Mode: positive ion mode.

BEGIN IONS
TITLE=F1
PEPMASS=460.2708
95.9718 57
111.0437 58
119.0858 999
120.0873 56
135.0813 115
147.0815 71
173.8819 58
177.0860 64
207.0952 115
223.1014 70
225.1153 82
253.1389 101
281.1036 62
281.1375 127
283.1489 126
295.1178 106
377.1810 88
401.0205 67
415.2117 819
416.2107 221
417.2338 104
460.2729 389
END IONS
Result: Neutral losses: C2H7N to 415.2117. Likely formula C27H33N5O2 ([M+H]+, ion C27H34N5O2+). A better scan would help confirm this. Elutes at 5.2 min.

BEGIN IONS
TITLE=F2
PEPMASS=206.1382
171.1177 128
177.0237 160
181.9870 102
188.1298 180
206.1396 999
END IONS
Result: Ion formula probably C9H20NO4+. A better scan would help confirm this. Elutes at 5.0 min.

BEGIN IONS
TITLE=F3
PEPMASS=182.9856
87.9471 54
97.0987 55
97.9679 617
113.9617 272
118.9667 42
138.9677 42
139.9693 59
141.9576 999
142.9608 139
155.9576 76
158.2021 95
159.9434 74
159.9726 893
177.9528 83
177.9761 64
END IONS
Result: Reads as inorganic or metal-containing ion. Elutes at 4.9 min.

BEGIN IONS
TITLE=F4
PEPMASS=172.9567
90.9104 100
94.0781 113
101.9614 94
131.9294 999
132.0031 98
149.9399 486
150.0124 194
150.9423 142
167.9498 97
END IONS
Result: Reads as inorganic or metal-containing ion. Elutes at 5.0 min.

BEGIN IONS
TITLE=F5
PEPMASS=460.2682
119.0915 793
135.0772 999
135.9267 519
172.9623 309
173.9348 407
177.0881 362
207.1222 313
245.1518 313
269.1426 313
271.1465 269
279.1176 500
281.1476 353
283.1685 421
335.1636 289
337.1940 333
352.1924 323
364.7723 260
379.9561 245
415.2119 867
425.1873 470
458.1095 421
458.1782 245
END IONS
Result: Ion formula probably C27H34N5O2+. A better scan would help confirm this. Elutes at 5.2 min.

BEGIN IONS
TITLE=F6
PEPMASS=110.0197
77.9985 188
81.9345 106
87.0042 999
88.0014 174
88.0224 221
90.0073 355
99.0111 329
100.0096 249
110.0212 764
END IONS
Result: Probably not a sample metabolite as such: magnesium adduct ion, MgC2H7O2Na+. A better scan would help confirm this. Elutes at 5.0 min.

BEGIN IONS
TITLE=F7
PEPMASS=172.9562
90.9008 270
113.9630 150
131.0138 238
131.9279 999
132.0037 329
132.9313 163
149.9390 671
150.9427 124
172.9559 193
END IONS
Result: Reads as inorganic or metal-containing ion. Elutes at 5.2 min.

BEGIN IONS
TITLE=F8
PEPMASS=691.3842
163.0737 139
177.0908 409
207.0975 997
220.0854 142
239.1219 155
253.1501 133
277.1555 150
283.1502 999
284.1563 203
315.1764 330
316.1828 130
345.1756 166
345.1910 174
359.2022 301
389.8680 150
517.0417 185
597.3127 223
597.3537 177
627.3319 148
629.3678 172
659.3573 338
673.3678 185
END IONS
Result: Neutral losses: CH4O to 659.3573. Ion formula probably C42H51N4O5+. A better scan would help confirm this. Elutes at 5.0 min.
Ranked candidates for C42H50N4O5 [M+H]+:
- CCC12CC3CC4(CN5CCC67C(=C(C(=O)OC)CC8(CCOC48)C56)Nc4ccccc47)CN4c5ccccc5C5(CCN(CC(O)C1O)C25)C34, p=16%
- none of these, p=84%

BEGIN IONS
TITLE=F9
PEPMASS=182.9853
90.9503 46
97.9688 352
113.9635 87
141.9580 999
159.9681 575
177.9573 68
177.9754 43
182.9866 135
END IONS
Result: Reads as inorganic or metal-containing ion. Elutes at 5.2 min.

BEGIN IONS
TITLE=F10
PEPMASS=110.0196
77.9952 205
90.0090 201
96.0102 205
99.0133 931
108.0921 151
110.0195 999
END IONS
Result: Probably not a sample metabolite as such: magnesium adduct ion, MgC2H7O2Na+. A better scan would help confirm this. Elutes at 5.0 min.

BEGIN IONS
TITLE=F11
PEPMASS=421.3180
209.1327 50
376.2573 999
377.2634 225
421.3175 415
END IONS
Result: Neutral losses: C2H7N to 376.2573. Formula candidates: C23H41N4O3+ (score 0.09, explains 50%). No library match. Elutes at 5.0 min.

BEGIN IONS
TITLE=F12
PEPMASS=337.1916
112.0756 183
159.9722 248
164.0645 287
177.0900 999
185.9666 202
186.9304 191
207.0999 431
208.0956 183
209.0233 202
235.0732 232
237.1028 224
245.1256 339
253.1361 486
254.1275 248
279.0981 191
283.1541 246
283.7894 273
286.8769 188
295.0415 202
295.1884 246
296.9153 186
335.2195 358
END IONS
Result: The ion is C21H25N2O2+. A better scan would help confirm this. Much of the strong signal is not assigned to this ion. Elutes at 5.2 min.

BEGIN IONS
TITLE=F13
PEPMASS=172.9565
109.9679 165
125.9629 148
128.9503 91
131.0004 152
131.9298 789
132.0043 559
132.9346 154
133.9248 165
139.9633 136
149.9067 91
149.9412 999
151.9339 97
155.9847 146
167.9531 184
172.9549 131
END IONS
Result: Reads as inorganic or metal-containing ion. Elutes at 5.1 min.

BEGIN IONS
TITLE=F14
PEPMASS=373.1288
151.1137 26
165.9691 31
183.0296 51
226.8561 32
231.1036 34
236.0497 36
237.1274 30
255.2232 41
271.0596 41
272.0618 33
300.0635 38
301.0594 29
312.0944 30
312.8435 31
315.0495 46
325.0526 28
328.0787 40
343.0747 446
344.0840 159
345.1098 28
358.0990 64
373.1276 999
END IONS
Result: The ion is C20H21O7+. Elutes at 5.0 min.

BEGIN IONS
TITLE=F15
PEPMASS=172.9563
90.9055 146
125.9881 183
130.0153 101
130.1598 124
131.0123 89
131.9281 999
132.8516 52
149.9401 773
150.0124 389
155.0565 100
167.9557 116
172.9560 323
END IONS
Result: Reads as inorganic or metal-containing ion. Elutes at 5.0 min.

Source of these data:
Organism: Homo sapiens
Instrument: maXis
Sample metadata: material: saliva; clinical group: severe dental caries; dentition stage: Mixed; method: C18 reverse phase, ESI positive, maXis; extract: methanol-water (4:1)
Title: Children Saliva
